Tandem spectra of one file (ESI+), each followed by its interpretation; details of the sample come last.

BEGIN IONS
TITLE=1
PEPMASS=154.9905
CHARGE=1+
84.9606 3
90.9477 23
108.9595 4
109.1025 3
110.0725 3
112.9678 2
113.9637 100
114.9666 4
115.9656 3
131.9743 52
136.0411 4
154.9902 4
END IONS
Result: Reads as inorganic or metal-containing ion. Confidence 0.80. Retention 270 s.

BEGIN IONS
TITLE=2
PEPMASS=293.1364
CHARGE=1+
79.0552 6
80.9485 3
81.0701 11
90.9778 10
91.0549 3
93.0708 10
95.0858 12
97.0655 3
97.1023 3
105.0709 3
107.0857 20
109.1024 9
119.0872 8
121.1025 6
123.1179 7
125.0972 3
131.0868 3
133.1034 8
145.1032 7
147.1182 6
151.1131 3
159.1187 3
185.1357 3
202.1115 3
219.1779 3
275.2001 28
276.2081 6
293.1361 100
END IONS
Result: Fragments with one fitting formula: 107.0857 C8H11+, 97.0655 C6H9O+, 95.0858 C7H11+, 91.0549 C7H7+, 81.0701 C6H9+. No confident formula. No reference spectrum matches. Retention 271 s.

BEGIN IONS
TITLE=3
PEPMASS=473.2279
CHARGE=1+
81.0705 6 C6H9+
145.1128 3
148.9979 52 C2H7NaO4P+
238.8148 4
329.2149 4
347.2198 100 C19H32NaO4+
348.2243 27
387.2136 3
460.9095 4
473.2277 33 C21H39NaO8P+ precursor
END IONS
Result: Best ion formula, uncertain: C21H39NaO8P+. Confidence 0.51. Retention 271 s.
Chance of each structure for C21H39O8P [M+Na]+: 0.10 CCC=CCCCCCCCC(=O)OC(COC(=O)CCC)COP(=O)(O)OCC | 0.90 none of these

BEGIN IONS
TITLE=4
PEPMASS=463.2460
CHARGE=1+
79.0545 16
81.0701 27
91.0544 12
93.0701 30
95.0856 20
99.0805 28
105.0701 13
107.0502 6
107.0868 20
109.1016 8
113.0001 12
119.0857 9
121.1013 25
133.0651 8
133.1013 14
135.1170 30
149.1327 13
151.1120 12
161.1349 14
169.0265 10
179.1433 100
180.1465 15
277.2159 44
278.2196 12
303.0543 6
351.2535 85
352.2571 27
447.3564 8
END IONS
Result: Fragments with one fitting formula: 151.1120 C10H15O+, 149.1327 C11H17+, 135.1170 C10H15+, 133.1013 C10H13+, 121.1013 C9H13+, 119.0857 C9H11+, 109.1016 C8H13+, 105.0701 C8H9+, 99.0805 C6H11O+, 95.0856 C7H11+, 93.0701 C7H9+, 91.0544 C7H7+, 81.0701 C6H9+, 79.0545 C6H7+. No confident formula. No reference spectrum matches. Retention 272 s.

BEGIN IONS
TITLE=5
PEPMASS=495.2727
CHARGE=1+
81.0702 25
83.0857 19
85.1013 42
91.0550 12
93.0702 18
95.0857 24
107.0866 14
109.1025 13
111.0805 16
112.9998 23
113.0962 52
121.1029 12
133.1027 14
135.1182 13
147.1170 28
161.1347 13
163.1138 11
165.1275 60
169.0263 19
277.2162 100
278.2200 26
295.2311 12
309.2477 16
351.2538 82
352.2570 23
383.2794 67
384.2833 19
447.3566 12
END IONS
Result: Fragments with one fitting formula: 165.1275 C11H17O+, 147.1170 C11H15+, 113.0962 C7H13O+, 111.0805 C7H11O+, 95.0857 C7H11+, 93.0702 C7H9+, 85.1013 C6H13+, 83.0857 C6H11+, 81.0702 C6H9+. No confident formula. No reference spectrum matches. Retention 272 s.

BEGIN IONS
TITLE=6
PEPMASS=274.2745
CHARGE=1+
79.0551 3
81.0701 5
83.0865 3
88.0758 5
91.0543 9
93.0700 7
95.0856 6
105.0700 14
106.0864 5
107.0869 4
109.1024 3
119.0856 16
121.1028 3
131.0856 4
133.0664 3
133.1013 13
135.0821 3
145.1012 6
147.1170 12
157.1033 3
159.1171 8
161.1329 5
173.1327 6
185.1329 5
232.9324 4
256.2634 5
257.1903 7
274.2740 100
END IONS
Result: Ion formula C16H36NO2+; adduct and structure open. Retention 273 s.

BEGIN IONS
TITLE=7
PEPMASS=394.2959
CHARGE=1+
180.1407 3
236.1691 3
240.1990 3
268.1906 100 C15H26NO3+
269.1938 20
394.2960 82 C23H40NO4+ precursor
END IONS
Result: Best ion formula, uncertain: C23H40NO4+. This scan alone may not settle the call. Confidence 0.81. Retention 273 s.

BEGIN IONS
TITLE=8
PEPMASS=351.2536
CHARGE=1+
79.0551 23 C6H7+
80.9487 22
81.0702 43 C6H9+
85.1020 19 C6H13+
90.9776 28
91.0553 24 C7H7+
93.0701 39 C7H9+
95.0855 35 C7H11+
99.0811 18 C6H11O+
107.0866 30 C8H11+
109.1025 21
111.0815 32
113.0967 15 C7H13O+
119.0868 23
121.1018 17 C9H13+
124.0881 10
133.1028 19
135.1185 31
148.0887 24 C10H12O+•
151.1131 10
161.1343 20
163.1140 9
165.1291 18
179.1433 80 C12H19O+
180.1485 9
230.1404 100
277.2159 59 C18H29O2+ loss of C3H6O2
278.2237 19 C18H30O2+•
END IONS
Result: Likely formula C21H34O4 ([M+H]+, ion C21H35O4+). This scan alone may not settle the call. Confidence 0.71. Retention 273 s.

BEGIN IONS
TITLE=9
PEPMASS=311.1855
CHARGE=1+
81.0708 2
84.9605 3
95.0865 3
111.0442 6 C6H7O2+
119.0867 3
121.1026 2
148.0889 6
153.0568 8
163.1129 2
174.9030 2
181.0522 4
181.1248 3
189.1136 6
191.1087 4
192.9109 5
209.1174 100 C12H17O3+
210.1210 16
210.9245 3
230.1434 2
237.1123 85 C13H17O4+ loss of C4H10O
238.1157 16
248.9002 9
255.1224 17 C13H19O5+ loss of C4H8
266.9155 6
275.2045 4
293.1795 7
293.2152 6
311.1833 18 C17H27O5+ precursor
END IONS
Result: Best ion formula, uncertain: C17H27O5+. This scan alone may not settle the call. Confidence 0.81. Retention 274 s.

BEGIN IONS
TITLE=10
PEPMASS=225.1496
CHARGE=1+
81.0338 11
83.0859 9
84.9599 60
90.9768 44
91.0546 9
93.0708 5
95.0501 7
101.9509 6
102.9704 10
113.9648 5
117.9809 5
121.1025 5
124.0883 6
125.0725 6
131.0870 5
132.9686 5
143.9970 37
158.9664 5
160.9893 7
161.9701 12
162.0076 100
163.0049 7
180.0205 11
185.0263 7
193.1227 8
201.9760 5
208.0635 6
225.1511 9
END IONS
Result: Best ion formula, uncertain: C13H21O3+. This scan alone may not settle the call. Much of the strong signal is not assigned to this ion. Retention 277 s.

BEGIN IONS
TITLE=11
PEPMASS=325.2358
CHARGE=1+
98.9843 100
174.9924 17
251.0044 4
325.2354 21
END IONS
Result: Best ion formula, uncertain: C19H33O4+. This scan alone may not settle the call. Much of the strong signal is not assigned to this ion. Retention 277 s.

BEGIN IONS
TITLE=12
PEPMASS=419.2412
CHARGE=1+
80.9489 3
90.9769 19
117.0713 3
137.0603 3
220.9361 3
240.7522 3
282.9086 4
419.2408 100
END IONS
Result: Best ion formula, uncertain: C22H36NaO6+. This ion alone may not settle the call. Retention 278 s.

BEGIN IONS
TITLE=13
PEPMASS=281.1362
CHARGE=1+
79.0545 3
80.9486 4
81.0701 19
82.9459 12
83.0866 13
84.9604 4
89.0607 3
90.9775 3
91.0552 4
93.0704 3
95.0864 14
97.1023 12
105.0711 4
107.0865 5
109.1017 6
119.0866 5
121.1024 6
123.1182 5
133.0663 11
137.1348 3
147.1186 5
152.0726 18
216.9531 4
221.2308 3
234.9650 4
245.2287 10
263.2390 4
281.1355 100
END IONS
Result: Fragments with one fitting formula: 109.1017 C8H13+, 93.0704 C7H9+, 81.0701 C6H9+, 79.0545 C6H7+. No confident formula. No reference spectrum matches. Retention 279 s.

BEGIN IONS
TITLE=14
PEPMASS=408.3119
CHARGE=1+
80.9485 28
81.0707 17 C6H9+
86.0603 56 C4H8NO+
90.9775 19
95.0864 14 C7H11+
109.0661 12
121.1020 10 C9H13+
134.0123 10
158.1562 38
246.1882 15
275.2017 11 C18H27O2+
282.2081 10
286.2372 100 C16H32NO3+
291.2639 9
320.2939 84 C21H38NO+ loss of C3H4O3
321.3008 12
322.3148 13
391.3736 15
408.3126 65 C24H42NO4+ precursor
END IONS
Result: Best ion formula, uncertain: C24H42NO4+. This scan alone may not settle the call. Confidence 0.77. Retention 279 s.

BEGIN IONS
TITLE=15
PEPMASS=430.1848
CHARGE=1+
90.0260 2
90.9774 4
113.0006 7
119.0856 14 C9H11+
121.1043 2
129.0555 2 C6H9O3+
133.0650 25 C9H9O+
135.0813 7 C9H11O+
149.0982 2
158.9660 4
169.0282 9
172.0112 2
180.8571 2
218.0076 2
226.9552 2
252.9006 2
349.1759 3
363.2182 6
367.1494 9
385.1597 11
430.1833 100 C21H29NNaO7+ precursor
END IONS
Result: Best ion formula, uncertain: C21H29NNaO7+. This ion alone may not settle the call. Confidence 0.65. Retention 279 s.

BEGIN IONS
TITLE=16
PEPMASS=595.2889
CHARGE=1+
79.0545 10 C6H7+
81.0701 24 C6H9+
91.0552 5 C7H7+
93.0700 13 C7H9+
95.0856 23 C7H11+
98.9843 4
105.0702 4 C8H9+
107.0855 10 C8H11+
109.1013 11 C8H13+
119.0855 4 C9H11+
121.1013 10 C9H13+
123.1184 4
131.0873 3
133.1014 4
135.1186 5
145.1028 3
147.1191 2
149.1326 3
155.0106 4
161.1350 3
261.2248 2
335.2025 3
335.2204 4 C20H31O4+
335.2581 100 C21H35O3+
336.2615 29
337.2710 3
447.3494 3
END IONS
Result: Likely the lipid LPI 18:3 (C27H47O12P, [M+H]+). Confidence 0.72. Retention 280 s.

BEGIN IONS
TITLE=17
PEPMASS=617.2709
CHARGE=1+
79.0551 2
81.0709 6 C6H9+
93.0709 4 C7H9+
95.0865 6 C7H11+
107.0866 4
109.1025 5
121.1025 2
203.0556 5 C8H11O6+
265.0127 6
282.9907 5
283.0187 100 C6H13NaO9P+
284.0275 9
335.2573 19
336.2684 5
617.2729 11 C27H47NaO12P+ precursor
END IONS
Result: A weak lead: LPI 18:3, C27H47O12P, [M+Na]+. Confidence 0.65. Retention 280 s.

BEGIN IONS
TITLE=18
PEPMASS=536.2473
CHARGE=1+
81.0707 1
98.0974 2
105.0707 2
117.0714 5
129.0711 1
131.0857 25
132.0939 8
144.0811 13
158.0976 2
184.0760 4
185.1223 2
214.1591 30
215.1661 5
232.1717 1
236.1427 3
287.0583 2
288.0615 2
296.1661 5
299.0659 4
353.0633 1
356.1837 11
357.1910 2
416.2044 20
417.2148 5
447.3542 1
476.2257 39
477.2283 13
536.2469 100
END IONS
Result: Mass differences fit C2H4O2 to 476.2257, C6H12O6 to 356.1837. Fragments with one fitting formula: 144.0811 C10H10N+, 131.0857 C10H11+. No confident formula. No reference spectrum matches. Retention 283 s.

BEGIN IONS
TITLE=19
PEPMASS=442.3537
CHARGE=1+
88.1131 3
136.0617 4
166.1254 3
184.1339 4 C10H18NO2+
254.2116 16 C15H28NO2+
255.2189 3
268.2313 5
286.1924 4
286.2074 4
286.2374 100 C16H32NO3+
287.2407 21
424.3411 5 C25H46NO4+ loss of H2O
442.3518 15 C25H48NO5+ precursor
END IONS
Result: Best ion formula, uncertain: C25H48NO5+. Confidence 0.69. Retention 283 s.

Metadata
Sample origin: Zea mays
Acquired on: Q-Exactive
Preparation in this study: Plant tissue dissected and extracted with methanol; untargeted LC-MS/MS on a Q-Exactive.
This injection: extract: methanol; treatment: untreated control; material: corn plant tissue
Study: Corn-Bacillus Interaction V
